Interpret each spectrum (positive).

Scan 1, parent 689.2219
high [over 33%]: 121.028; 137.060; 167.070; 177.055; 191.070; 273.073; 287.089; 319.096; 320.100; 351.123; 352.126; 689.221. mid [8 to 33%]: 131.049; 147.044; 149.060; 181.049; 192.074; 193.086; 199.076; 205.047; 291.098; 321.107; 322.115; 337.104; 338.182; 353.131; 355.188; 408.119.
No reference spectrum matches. No confident formula. tR 239 s.

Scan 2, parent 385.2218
high [over 33%]: 67.055 [C5H7+]; 83.086 [C6H11+]; 95.086 [C7H11+]; 97.101 [C7H13+]; 109.101 [C8H13+]; 125.096 [C8H13O+]; 175.097 [C8H15O4+]; 385.222 [C20H33O7+ precursor]. mid [8 to 33%]: 55.055 [C4H7+]; 69.070 [C5H9+]; 81.070 [C6H9+]; 93.070 [C7H9+]; 107.085 [C8H11+]; 111.080 [C7H11O+]; 119.086 [C9H11+]; 153.091 [C9H13O2+]; 155.107 [C9H15O2+]; 157.086 [C8H13O3+]; 159.102 [C8H15O3+]; 171.102 [C9H15O3+]; 173.117 [C9H17O3+]; 189.112 [C9H17O4+]; 213.112 [C11H17O4+]; 227.128 [C12H19O4+]. low [up to 8%]: 123.080 [C8H11O+]; 287.199 [C19H27O2+ loss of CH6O5]; 323.090; 353.102.
Ion formula probably C20H33O7+. This ion alone may not settle the call. Confidence 0.64. tR 241 s.

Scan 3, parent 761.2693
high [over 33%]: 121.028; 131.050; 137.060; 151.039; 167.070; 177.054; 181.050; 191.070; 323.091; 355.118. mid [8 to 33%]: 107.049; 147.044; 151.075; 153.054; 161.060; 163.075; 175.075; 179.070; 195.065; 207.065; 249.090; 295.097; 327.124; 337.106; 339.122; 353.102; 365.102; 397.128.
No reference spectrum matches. No confident formula. tR 240 s.

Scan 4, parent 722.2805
high [over 33%]: 337.107 [C20H17O5+]; 369.133 [C21H21O6+]. mid [8 to 33%]: 291.101 [C19H15O3+]; 309.111 [C19H17O4+]; 319.096 [C20H15O4+]; 338.111; 351.123 [C21H19O5+]; 370.137. low [up to 8%]: 121.028 [C7H5O2+]; 184.073; 265.085 [C17H13O3+]; 320.100; 321.112 [C20H17O4+]; 352.127.
Ion formula probably C38H44NO13+. Confidence 0.54. tR 241 s.

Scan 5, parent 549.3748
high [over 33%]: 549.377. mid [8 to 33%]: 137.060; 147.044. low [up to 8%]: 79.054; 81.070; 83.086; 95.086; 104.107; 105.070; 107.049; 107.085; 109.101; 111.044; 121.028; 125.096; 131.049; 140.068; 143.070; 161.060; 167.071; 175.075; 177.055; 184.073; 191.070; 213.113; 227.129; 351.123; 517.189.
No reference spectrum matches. No confident formula. Small ions: 109.101 C8H13+, 107.085 C8H11+, 105.070 C8H9+, 104.107 C5H14NO+, 95.086 C7H11+, 83.086 C6H11+, 81.070 C6H9+, 79.054 C6H7+. Possible markers: 104.107 (choline). tR 239 s.

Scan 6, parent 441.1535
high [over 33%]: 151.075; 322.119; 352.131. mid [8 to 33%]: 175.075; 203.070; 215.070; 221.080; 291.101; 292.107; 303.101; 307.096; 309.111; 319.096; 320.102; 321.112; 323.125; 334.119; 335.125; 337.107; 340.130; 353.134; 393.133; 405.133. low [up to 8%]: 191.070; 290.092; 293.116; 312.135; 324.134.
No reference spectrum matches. No confident formula. Precursor loses 2 H2O to 405.133, C5H8O4 to 309.111. tR 241 s.

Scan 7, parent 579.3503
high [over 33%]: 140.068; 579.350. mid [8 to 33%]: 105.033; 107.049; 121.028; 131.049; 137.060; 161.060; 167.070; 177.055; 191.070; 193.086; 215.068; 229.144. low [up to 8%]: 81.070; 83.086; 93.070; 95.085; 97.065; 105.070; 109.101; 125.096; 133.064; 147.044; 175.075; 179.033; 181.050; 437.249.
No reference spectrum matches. No confident formula. Small ions: 125.096 C8H13O+, 109.101 C8H13+, 105.070 C8H9+, 95.085 C7H11+, 93.070 C7H9+, 83.086 C6H11+, 81.070 C6H9+. tR 240 s.

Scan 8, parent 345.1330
high [over 33%]: 121.028 [C7H5O2+]; 313.106 [C18H17O5+ loss of CH4O]; 314.111. mid [8 to 33%]: 67.055 [C5H7+]; 69.070 [C5H9+]; 79.054 [C6H7+]; 81.070 [C6H9+]; 93.070 [C7H9+]; 95.086 [C7H11+]; 97.065 [C6H9O+]; 105.070 [C8H9+]; 107.086 [C8H11+]; 109.101 [C8H13+]; 121.101 [C9H13+]; 123.080 [C8H11O+]; 125.096 [C8H13O+]; 131.049 [C9H7O+]; 133.101 [C10H13+]; 137.060; 151.075 [C9H11O2+]; 191.070 [C11H11O3+]; 253.086 [C16H13O3+ loss of C3H8O3]; 275.200; 285.112 [C17H17O4+ loss of C2H4O2]; 291.195; 293.210; 295.096 [C18H15O4+ loss of CH6O2]; 345.133 [C19H21O6+ precursor].
Ion C19H21O6+, likely [M+H]+ of C19H20O6; structure open. Confidence 0.82. tR 240 s.

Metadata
Sample origin: Mus musculus
Mass spectrometer: Q Exactive
Study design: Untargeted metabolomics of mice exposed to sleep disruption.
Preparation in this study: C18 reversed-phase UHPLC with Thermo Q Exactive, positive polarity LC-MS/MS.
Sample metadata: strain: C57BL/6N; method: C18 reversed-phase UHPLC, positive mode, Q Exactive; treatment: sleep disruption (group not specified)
Dataset: ONR MouseStudy
Keywords: Sleep disruption
